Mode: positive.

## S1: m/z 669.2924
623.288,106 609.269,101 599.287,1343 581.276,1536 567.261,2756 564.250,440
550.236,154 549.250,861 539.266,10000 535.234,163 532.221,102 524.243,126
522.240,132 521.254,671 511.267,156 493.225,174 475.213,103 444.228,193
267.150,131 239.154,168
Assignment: Tentative formulas, best first: C37H41N4O8+ (95% of fragment height).

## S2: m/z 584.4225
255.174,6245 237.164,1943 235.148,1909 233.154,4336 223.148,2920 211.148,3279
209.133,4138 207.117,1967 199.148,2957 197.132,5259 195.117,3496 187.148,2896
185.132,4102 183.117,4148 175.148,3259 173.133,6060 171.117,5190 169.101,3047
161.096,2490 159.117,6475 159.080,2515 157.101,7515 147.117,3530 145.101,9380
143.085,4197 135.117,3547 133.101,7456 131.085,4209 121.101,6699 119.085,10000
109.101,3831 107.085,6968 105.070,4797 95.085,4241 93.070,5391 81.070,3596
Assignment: By mass alone: 173.133 C13H17+, 171.117 C13H15+, 169.101 C13H13+, 159.117 C12H15+, 157.101 C12H13+, 147.117 C11H15+, 145.101 C11H13+, 143.085 C11H11+, 135.117 C10H15+, 133.101 C10H13+, 131.085 C10H11+, 121.101 C9H13+, 119.085 C9H11+, 109.101 C8H13+, 107.085 C8H11+, 105.070 C8H9+, 95.085 C7H11+, 93.070 C7H9+, 81.070 C6H9+.

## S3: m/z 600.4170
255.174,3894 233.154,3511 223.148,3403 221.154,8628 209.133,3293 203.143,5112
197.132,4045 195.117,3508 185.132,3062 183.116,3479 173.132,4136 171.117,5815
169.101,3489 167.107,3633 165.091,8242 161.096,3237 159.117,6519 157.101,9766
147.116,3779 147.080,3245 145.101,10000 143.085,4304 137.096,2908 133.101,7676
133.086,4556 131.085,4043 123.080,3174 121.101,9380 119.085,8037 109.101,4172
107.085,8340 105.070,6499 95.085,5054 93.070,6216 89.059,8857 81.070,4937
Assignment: By mass alone: 173.132 C13H17+, 171.117 C13H15+, 169.101 C13H13+, 167.107 C10H15O2+, 165.091 C10H13O2+, 159.117 C12H15+, 157.101 C12H13+, 147.116 C11H15+, 145.101 C11H13+, 143.085 C11H11+, 137.096 C9H13O+, 133.101 C10H13+, 133.086 C6H13O3+, 131.085 C10H11+, 123.080 C8H11O+, 121.101 C9H13+, 119.085 C9H11+, 109.101 C8H13+, 107.085 C8H11+, 105.070 C8H9+, 95.085 C7H11+, 93.070 C7H9+, 89.059 C4H9O2+, 81.070 C6H9+. Possible markers: 133.086 (polyethylene glycol unit), 89.059 (polyethylene glycol unit).

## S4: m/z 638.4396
497.421,10000 496.499,462 313.274,2067(C19H37O3+) 259.190,1112(C14H27O4+) 241.180,3796(C14H25O3+) 239.236,2035(C16H31O+)
228.196,1615(C13H26NO2+) 221.224,430 218.756,473 186.020,482 185.153,496(C11H21O2+) 167.143,4807(C11H19O+)
155.010,974(C3H8O5P+) 153.858,412 149.132,8032(C11H17+) 125.132,781(C9H17+) 123.116,1365(C9H15+) 121.101,964(C9H13+)
115.075,595(C6H11O2+) 111.117,481(C8H15+) 111.080,1180(C7H11O+) 109.101,2910(C8H13+) 107.085,1864(C8H11+) 97.101,1975(C7H13+)
97.065,1782(C6H9O+) 95.085,4001(C7H11+) 93.070,1184(C7H9+) 85.101,2026(C6H13+) 83.085,5532(C6H11+) 83.049,506(C5H7O+)
81.070,3267(C6H9+) 71.085,2549(C5H11+) 71.049,410(C4H7O+) 69.070,3779(C5H9+) 67.054,1525(C5H7+)
Assignment: Composition C32H65NO9P+; not identified further. Likely class: Glycerophospholipids. (p = 1.00).

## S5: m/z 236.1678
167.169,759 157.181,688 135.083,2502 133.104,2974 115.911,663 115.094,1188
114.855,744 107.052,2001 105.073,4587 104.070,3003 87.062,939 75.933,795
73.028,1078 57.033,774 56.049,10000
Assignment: By mass alone: 104.070 C4H10NO2+. Tentative formulas, best first: C11H26NO2S+ (63% of fragment height).

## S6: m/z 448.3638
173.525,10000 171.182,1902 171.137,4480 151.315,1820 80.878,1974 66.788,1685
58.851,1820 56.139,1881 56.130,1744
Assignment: Composition C24H50NO6+; not identified further. Some main peaks are unassigned, so the spectrum may be mixed.

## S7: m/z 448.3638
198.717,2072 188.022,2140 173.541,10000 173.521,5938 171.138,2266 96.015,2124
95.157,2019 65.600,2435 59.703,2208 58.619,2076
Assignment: Best ion formula, uncertain: C24H50NO6+. This scan alone may not settle the call. Some main peaks are unassigned, so the spectrum may be mixed.

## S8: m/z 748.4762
589.446,1526(C36H61O6+ loss of C2H10NO5P) 351.216,685(C20H31O5+) 320.222,923(C19H30NO3+) 313.273,2191(C19H37O3+) 295.191,1300(C17H27O4+) 282.278,235
277.180,10000(C17H25O3+) 249.184,2876(C16H25O2+) 241.159,269 231.174,2394(C16H23O+) 221.190,485(C15H25O+) 213.163,387
205.195,249 203.179,1200(C15H23+) 193.122,344 179.106,429(C11H15O2+) 175.111,258 165.091,268
163.111,323 161.132,267 161.096,328 149.132,249 147.116,503(C11H15+) 140.068,703
137.132,387 137.059,5757(C8H9O2+) 135.116,387 123.116,305 121.100,318 111.043,1288(C6H7O2+)
109.101,394 95.085,517(C7H11+) 85.101,255 83.085,397 81.069,459(C6H9+) 71.085,220
Assignment: Best ion formula, uncertain: C38H71NO11P+. (p = 0.52).

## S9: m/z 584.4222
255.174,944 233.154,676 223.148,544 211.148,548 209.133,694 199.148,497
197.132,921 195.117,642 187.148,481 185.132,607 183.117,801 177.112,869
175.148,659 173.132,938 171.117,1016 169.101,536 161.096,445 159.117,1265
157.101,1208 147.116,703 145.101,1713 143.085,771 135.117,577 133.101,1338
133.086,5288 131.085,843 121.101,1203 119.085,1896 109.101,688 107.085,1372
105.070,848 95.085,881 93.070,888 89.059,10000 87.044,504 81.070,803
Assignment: By mass alone: 173.132 C13H17+, 171.117 C13H15+, 169.101 C13H13+, 159.117 C12H15+, 157.101 C12H13+, 147.116 C11H15+, 145.101 C11H13+, 143.085 C11H11+, 135.117 C10H15+, 133.101 C10H13+, 133.086 C6H13O3+, 131.085 C10H11+, 121.101 C9H13+, 119.085 C9H11+, 109.101 C8H13+, 107.085 C8H11+, 105.070 C8H9+, 95.085 C7H11+, 93.070 C7H9+, 89.059 C4H9O2+, 87.044 C4H7O2+, 81.070 C6H9+. Possible markers: 133.086 (polyethylene glycol unit), 89.059 (polyethylene glycol unit).

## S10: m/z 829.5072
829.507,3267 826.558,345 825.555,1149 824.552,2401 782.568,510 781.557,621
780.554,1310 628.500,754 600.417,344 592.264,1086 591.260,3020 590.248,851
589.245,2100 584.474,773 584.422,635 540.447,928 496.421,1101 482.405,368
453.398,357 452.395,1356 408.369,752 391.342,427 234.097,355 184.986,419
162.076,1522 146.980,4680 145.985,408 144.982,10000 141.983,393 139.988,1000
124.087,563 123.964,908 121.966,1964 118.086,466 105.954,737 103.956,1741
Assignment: By mass alone: 162.076 C6H12NO4+, 124.087 C6H10N3+.

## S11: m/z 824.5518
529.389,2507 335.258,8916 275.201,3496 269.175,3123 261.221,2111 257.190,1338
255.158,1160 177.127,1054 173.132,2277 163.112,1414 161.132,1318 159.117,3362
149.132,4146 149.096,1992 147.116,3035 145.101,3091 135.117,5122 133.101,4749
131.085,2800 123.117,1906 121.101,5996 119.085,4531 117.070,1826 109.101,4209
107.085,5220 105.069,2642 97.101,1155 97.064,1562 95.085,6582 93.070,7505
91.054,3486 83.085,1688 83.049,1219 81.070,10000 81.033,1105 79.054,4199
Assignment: By mass alone: 173.132 C13H17+, 161.132 C12H17+, 159.117 C12H15+, 149.132 C11H17+, 149.096 C10H13O+, 147.116 C11H15+, 145.101 C11H13+, 135.117 C10H15+, 133.101 C10H13+, 131.085 C10H11+, 123.117 C9H15+, 121.101 C9H13+, 119.085 C9H11+, 117.070 C9H9+, 109.101 C8H13+, 107.085 C8H11+, 105.069 C8H9+, 97.101 C7H13+, 97.064 C6H9O+, 95.085 C7H11+, 93.070 C7H9+, 91.054 C7H7+, 83.085 C6H11+, 83.049 C5H7O+, 81.070 C6H9+, 81.033 C5H5O+, 79.054 C6H7+. Possible markers: 91.054 (benzyl or tropylium).

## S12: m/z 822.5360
625.446,701(C39H61O6+ loss of C6H15NO6) 365.232,707(C21H33O5+) 335.258,4307(C21H35O3+) 291.195,10000(C18H27O3+) 273.185,1379(C18H25O2+) 261.220,532(C18H29O+)
223.133,1239(C13H19O3+) 173.132,363 161.132,370 159.116,433(C12H15+) 149.132,690(C11H17+) 147.116,674(C11H15+)
147.080,319 145.101,598(C11H13+) 135.116,923(C10H15+) 135.080,320 133.101,870(C10H13+) 131.085,612(C10H11+)
127.075,682(C7H11O2+) 125.096,547(C8H13O+) 123.116,356 121.101,1368(C9H13+) 119.085,1018(C9H11+) 117.069,507(C9H9+)
109.101,1387(C8H13+) 109.065,403(C7H9O+) 107.085,1453(C8H11+) 105.070,731(C8H9+) 97.101,698(C7H13+) 97.028,373
95.085,1995(C7H11+) 93.069,1608(C7H9+) 91.054,728(C7H7+) 83.085,521(C6H11+) 81.070,2502(C6H9+) 79.054,1155(C6H7+)
Assignment: Ion C45H76NO12+, likely [M+NH4]+ of C45H72O12; structure open. (p = 0.75).

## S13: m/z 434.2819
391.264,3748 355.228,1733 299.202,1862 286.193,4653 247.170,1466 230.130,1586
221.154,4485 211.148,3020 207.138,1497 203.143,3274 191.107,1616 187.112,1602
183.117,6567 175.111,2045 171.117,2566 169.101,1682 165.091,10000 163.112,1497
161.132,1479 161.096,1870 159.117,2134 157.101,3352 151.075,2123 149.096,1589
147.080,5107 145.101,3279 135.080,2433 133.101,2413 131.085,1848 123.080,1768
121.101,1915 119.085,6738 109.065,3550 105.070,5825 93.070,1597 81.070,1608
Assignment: By mass alone: 171.117 C13H15+, 169.101 C13H13+, 165.091 C10H13O2+, 163.112 C11H15O+, 161.132 C12H17+, 159.117 C12H15+, 157.101 C12H13+, 151.075 C9H11O2+, 149.096 C10H13O+, 145.101 C11H13+, 135.080 C9H11O+, 133.101 C10H13+, 131.085 C10H11+, 123.080 C8H11O+, 121.101 C9H13+, 119.085 C9H11+, 109.065 C7H9O+, 105.070 C8H9+, 93.070 C7H9+, 81.070 C6H9+.

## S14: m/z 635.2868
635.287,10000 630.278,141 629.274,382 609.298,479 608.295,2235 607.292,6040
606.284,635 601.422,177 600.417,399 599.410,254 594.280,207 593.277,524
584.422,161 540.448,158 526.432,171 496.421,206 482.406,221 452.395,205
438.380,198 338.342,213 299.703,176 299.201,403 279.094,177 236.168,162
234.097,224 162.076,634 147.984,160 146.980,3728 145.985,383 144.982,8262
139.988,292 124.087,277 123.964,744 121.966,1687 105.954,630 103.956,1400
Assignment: Best ion formula, uncertain: C37H39N4O6+.

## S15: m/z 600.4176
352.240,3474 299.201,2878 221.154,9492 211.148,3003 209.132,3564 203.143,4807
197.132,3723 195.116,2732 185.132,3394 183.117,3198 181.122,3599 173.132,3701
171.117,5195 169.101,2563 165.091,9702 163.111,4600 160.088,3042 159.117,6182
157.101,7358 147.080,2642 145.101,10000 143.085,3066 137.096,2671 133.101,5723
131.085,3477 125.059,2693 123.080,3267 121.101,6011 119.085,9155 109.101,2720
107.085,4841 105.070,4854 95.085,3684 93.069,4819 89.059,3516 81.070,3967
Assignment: By mass alone: 173.132 C13H17+, 171.117 C13H15+, 169.101 C13H13+, 165.091 C10H13O2+, 163.111 C11H15O+, 159.117 C12H15+, 157.101 C12H13+, 145.101 C11H13+, 143.085 C11H11+, 137.096 C9H13O+, 133.101 C10H13+, 131.085 C10H11+, 125.059 C7H9O2+, 123.080 C8H11O+, 121.101 C9H13+, 119.085 C9H11+, 109.101 C8H13+, 107.085 C8H11+, 105.070 C8H9+, 95.085 C7H11+, 93.069 C7H9+, 89.059 C4H9O2+, 81.070 C6H9+. Possible markers: 89.059 (polyethylene glycol unit).

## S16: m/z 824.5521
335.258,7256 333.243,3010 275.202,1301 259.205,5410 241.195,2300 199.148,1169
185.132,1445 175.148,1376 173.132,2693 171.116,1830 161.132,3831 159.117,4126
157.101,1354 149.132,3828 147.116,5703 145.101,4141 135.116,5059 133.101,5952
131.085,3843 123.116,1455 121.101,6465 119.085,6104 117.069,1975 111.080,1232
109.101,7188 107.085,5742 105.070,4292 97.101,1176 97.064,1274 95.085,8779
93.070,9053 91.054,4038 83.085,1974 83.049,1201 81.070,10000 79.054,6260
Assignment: By mass alone: 173.132 C13H17+, 171.116 C13H15+, 161.132 C12H17+, 159.117 C12H15+, 157.101 C12H13+, 149.132 C11H17+, 147.116 C11H15+, 145.101 C11H13+, 135.116 C10H15+, 133.101 C10H13+, 131.085 C10H11+, 123.116 C9H15+, 121.101 C9H13+, 119.085 C9H11+, 117.069 C9H9+, 111.080 C7H11O+, 109.101 C8H13+, 107.085 C8H11+, 105.070 C8H9+, 97.101 C7H13+, 97.064 C6H9O+, 95.085 C7H11+, 93.070 C7H9+, 91.054 C7H7+, 83.085 C6H11+, 83.049 C5H7O+, 81.070 C6H9+, 79.054 C6H7+. Possible markers: 91.054 (benzyl or tropylium).
